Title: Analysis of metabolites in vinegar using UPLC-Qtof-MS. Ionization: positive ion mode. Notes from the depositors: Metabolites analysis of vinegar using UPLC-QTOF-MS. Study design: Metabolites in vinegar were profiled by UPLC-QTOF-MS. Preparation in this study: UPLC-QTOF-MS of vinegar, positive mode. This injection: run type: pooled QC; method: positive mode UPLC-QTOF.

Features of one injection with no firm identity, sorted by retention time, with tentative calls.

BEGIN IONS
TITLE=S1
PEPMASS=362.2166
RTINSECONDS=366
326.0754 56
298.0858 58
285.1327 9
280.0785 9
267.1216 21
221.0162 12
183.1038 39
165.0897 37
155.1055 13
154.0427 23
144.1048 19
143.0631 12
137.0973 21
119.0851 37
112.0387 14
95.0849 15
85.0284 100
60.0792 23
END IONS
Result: Low-mass fragments fit 85.0284 C4H5O2+, 60.0792 C3H10N+. Commonly read as 85.0284 (the acylcarnitine marker), though other structures fit. No confident formula. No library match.

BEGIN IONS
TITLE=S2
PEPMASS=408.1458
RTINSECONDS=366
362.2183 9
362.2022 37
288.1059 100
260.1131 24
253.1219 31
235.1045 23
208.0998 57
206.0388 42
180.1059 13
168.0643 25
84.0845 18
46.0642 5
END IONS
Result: Formula candidates: C20H26NO6S+, score 0.18. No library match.

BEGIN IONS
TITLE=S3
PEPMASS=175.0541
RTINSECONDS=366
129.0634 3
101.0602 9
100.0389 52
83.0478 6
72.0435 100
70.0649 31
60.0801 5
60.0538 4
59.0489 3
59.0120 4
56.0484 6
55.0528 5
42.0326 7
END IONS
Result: Low-mass fragments fit 72.0435 C3H6NO+, 70.0649 C4H8N+, 60.0801 C3H10N+, 56.0484 C3H6N+, 42.0326 C2H4N+. Commonly read as 70.0649 (proline immonium), though other structures fit. Formula candidates: C6H11N2O2S+, score 0.28. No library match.
